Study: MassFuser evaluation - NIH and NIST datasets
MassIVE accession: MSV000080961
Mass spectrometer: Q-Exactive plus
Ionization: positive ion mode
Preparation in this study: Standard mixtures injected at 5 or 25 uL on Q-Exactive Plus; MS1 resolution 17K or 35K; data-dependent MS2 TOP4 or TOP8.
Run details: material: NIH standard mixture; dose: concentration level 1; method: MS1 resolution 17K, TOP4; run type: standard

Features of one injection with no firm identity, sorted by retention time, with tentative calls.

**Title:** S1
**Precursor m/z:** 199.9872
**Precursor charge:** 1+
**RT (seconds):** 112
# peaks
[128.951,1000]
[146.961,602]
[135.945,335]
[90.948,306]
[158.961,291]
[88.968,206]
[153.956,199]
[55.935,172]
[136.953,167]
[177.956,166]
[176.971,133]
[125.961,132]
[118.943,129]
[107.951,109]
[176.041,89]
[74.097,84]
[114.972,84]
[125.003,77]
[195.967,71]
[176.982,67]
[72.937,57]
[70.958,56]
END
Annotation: Likely inorganic or metal-containing ion. (p = 0.80)

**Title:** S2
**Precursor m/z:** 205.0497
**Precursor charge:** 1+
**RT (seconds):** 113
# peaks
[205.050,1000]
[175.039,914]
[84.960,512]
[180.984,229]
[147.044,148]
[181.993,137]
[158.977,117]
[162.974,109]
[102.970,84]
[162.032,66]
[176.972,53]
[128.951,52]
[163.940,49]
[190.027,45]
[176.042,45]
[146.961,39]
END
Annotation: Ion formula C11H9O4+; adduct and structure open. A better scan would help confirm this.

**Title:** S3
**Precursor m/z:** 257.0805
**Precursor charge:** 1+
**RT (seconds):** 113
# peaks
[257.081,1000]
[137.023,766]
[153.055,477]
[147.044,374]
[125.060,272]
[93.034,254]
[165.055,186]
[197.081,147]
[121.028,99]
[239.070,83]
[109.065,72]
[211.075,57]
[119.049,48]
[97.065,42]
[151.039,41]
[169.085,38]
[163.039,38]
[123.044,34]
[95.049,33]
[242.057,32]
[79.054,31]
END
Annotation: Tentatively isoliquiritigenin, O=C(C=Cc1ccc(O)cc1)c1ccc(O)cc1O or a related isomer (C15H12O4, [M+H]+). A better scan would help confirm this. (p = 0.58).
Peak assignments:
  79.054 = C6H7+
  93.034 = C6H5O+
  95.049 = C6H7O+
  109.065 = C7H9O+
  119.049 = C8H7O+
  121.028 = C7H5O2+
  123.044 = C7H7O2+
  125.060 = C7H9O2+
  137.023 = C7H5O3+
  147.044 = C9H7O2+
  151.039 = C8H7O3+
  153.055 = C8H9O3+
  163.039 = C9H7O3+ loss of C6H6O
  165.055 = C9H9O3+ loss of C6H4O
  211.075 = C14H11O2+ loss of CH2O2
  239.070 = C15H11O3+ loss of H2O
  257.081 = C15H13O4+ precursor
Possible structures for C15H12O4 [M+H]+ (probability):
  31% isoliquiritigenin, O=C(C=Cc1ccc(O)cc1)c1ccc(O)cc1O
  7% O=C1C(=C2C=CC(O)=CC2)COc2cc(O)ccc21
  7% Liquiritigenin, O=C1CC(c2ccc(O)cc2)Oc2cc(O)ccc21
  55% none of these

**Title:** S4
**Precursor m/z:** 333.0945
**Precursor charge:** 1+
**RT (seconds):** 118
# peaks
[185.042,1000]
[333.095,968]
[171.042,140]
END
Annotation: Tentatively 1-O-trans-cinnamoyl-beta-D-glucopyranose, O=C(C=Cc1ccccc1)OC1OC(CO)C(O)C(O)C1O or a related isomer (C15H18O7, [M+Na]+). (p = 0.57).
Peak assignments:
  171.042 = C9H8NaO2+
  185.042 = C6H10NaO5+
  333.095 = C15H18NaO7+ precursor
Possible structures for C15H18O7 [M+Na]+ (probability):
  57% 1-O-trans-cinnamoyl-beta-D-glucopyranose, O=C(C=Cc1ccccc1)OC1OC(CO)C(O)C(O)C1O
  43% none of these

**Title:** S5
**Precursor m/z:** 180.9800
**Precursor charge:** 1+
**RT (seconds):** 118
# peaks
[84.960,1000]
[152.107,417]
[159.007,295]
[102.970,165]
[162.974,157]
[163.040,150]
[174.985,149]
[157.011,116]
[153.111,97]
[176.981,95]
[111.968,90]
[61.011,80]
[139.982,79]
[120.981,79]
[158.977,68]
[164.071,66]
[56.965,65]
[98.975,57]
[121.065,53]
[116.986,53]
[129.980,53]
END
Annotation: No confident match or formula.

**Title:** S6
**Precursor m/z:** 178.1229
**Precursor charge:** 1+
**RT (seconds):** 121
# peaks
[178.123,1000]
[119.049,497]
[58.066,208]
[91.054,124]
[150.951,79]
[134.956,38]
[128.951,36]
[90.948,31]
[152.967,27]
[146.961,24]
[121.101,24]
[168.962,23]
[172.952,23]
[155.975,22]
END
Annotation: C11H16NO+; most likely C11H15NO as [M+H]+. No structure assigned. A better scan would help confirm this. (p = 0.87).
Peak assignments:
  58.066 = C3H8N+
  91.054 = C7H7+ loss of C4H9NO
  119.049 = C8H7O+ loss of C3H9N
  121.101 = C9H13+ loss of C2H3NO
  178.123 = C11H16NO+ precursor

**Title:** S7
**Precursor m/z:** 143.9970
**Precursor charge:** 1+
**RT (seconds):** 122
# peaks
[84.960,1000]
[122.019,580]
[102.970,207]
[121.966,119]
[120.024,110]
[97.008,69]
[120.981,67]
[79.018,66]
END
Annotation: Likely inorganic or metal-containing ion. A better scan would help confirm this. (p = 0.78)

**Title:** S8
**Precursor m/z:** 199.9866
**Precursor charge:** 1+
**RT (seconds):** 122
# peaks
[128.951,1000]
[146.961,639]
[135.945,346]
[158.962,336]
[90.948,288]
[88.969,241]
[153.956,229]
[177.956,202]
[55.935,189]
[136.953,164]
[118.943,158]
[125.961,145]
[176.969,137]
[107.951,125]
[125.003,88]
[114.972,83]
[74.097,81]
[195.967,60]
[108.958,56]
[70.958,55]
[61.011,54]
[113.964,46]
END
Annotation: Likely inorganic or metal-containing ion. (p = 0.80)

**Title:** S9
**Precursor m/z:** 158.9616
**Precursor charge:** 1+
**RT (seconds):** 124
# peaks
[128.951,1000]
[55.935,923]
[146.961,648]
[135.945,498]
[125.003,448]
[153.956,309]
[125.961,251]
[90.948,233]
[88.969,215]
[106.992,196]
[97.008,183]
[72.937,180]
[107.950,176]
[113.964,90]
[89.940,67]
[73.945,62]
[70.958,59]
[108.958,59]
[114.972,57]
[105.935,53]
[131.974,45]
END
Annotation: Likely inorganic or metal-containing ion. (p = 0.80)

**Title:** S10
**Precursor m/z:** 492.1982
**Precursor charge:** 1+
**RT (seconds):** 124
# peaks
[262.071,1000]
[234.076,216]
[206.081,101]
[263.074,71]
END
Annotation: Ion formula probably C23H30N3O9+. (p = 0.65).
Peak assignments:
  206.081 = C11H12NO3+
  234.076 = C12H12NO4+
  262.071 = C13H12NO5+

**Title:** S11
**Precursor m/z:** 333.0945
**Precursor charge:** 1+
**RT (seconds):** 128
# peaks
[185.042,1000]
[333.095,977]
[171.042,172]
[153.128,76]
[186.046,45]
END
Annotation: Tentatively 1-O-trans-cinnamoyl-beta-D-glucopyranose, O=C(C=Cc1ccccc1)OC1OC(CO)C(O)C(O)C1O or a related isomer (C15H18O7, [M+Na]+). (p = 0.57).
Peak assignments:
  171.042 = C9H8NaO2+
  185.042 = C6H10NaO5+
  333.095 = C15H18NaO7+ precursor
Possible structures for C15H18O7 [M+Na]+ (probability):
  57% 1-O-trans-cinnamoyl-beta-D-glucopyranose, O=C(C=Cc1ccccc1)OC1OC(CO)C(O)C(O)C1O
  43% none of these

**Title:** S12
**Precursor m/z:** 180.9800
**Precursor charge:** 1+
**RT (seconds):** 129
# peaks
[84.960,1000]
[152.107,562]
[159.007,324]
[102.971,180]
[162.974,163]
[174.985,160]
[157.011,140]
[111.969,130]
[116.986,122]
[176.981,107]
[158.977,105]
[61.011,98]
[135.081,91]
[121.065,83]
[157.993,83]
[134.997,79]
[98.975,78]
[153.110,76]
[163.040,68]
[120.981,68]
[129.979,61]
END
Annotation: Unknown.

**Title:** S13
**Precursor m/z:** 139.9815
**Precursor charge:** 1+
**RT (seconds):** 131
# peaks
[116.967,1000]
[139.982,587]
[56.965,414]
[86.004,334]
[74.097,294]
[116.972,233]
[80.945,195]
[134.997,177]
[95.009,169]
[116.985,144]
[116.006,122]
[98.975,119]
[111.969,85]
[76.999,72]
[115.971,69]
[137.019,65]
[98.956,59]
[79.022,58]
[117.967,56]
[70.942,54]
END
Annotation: Likely inorganic or metal-containing ion. A better scan would help confirm this. (p = 0.76)

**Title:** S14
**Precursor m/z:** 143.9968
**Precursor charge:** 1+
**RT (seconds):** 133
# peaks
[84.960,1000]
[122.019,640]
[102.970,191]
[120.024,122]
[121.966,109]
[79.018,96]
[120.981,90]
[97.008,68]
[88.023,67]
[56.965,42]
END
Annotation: Likely inorganic or metal-containing ion. A better scan would help confirm this. (p = 0.78)

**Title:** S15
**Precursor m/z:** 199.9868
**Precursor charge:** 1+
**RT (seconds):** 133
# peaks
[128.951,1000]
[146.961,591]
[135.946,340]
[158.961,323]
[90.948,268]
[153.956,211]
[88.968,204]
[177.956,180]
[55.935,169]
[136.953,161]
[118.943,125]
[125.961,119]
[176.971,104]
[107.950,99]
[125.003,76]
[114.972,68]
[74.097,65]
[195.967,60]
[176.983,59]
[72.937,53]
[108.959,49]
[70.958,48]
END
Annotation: Likely inorganic or metal-containing ion. (p = 0.80)

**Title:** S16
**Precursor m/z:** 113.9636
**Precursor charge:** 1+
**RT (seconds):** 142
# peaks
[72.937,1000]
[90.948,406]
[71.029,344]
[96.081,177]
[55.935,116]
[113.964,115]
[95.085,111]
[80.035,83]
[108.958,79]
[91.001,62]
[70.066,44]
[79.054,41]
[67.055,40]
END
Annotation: Likely iron adduct ion: FeC2H4NO+. (p = 0.97)

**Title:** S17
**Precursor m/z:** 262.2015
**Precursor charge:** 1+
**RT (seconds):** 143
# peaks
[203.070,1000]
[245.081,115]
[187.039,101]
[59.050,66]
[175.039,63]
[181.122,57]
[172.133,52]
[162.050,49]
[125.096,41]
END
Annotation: Ion formula C13H28NO4+; adduct and structure open. A better scan would help confirm this. Some main peaks are unassigned, so the spectrum may be mixed.

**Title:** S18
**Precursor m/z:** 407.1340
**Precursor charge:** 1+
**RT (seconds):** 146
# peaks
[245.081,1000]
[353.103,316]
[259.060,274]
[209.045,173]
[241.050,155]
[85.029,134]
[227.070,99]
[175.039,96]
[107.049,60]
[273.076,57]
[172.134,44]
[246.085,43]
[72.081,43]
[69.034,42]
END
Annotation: C20H23O9+; most likely C20H22O9 as [M+H]+. No structure assigned. (p = 0.78).
Peak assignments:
  69.034 = C4H5O+
  85.029 = C4H5O2+
  107.049 = C7H7O+
  175.039 = C10H7O3+
  209.045 = C10H9O5+
  227.070 = C14H11O3+
  241.050 = C14H9O4+
  245.081 = C14H13O4+
  259.060 = C14H11O5+
  273.076 = C15H13O5+
  353.103 = C20H17O6+ loss of 3 H2O
Possible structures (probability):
  11% Praeroside II, CC1(C)Oc2ccc3ccc(=O)oc3c2C(O)C1OC1OC(CO)C(O)C(O)C1O as [M+H-H2O]+
  4% E-Astringin, OCC1OC(Oc2cc(O)cc(C=Cc3ccc(O)c(O)c3)c2)C(O)C(O)C1O as [M+H]+
  3% Oxyresveratrol 3'-O-b-glucoside, OCC1OC(Oc2cc(O)cc(C=Cc3ccc(O)cc3O)c2)C(O)C(O)C1O as [M+H]+
  82% none of these

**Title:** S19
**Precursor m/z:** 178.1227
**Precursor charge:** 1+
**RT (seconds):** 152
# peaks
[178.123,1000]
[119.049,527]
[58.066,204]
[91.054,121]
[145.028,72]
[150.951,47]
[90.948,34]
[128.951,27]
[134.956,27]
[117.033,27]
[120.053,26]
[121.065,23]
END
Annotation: Ion formula C11H16NO+; adduct and structure open. A better scan would help confirm this. (p = 0.98).
Peak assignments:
  58.066 = C3H8N+
  91.054 = C7H7+ loss of C4H9NO
  119.049 = C8H7O+ loss of C3H9N
  121.065 = C8H9O+ loss of C3H7N
  178.123 = C11H16NO+ precursor
Possible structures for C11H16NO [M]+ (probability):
  21% (2-formylphenyl)methyl-trimethylazanium, C[N+](C)(C)Cc1ccccc1C=O
  12% trimethyl(phenacyl)azanium, C[N+](C)(C)CC(=O)c1ccccc1
  9% (3-formylphenyl)methyl-trimethylazanium, C[N+](C)(C)Cc1cccc(C=O)c1
  5% (4-formylphenyl)methyl-trimethylazanium, C[N+](C)(C)Cc1ccc(C=O)cc1
  53% none of these

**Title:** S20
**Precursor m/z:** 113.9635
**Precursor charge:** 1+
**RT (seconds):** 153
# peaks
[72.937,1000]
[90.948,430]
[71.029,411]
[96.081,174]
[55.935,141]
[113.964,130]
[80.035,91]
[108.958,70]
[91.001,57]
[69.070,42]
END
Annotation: Likely iron adduct ion: FeC2H4NO+. (p = 0.97)

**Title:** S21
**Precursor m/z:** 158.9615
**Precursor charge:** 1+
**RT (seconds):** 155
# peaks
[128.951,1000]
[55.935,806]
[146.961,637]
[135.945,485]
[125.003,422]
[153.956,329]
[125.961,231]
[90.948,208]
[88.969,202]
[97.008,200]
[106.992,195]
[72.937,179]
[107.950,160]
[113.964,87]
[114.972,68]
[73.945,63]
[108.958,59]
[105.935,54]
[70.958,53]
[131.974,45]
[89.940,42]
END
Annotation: Likely inorganic or metal-containing ion. (p = 0.80)

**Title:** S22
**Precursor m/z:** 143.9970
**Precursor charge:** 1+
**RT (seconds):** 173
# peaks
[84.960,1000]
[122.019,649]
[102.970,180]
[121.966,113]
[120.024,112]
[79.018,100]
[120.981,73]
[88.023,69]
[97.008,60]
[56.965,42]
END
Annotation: Likely inorganic or metal-containing ion. A better scan would help confirm this. (p = 0.78)
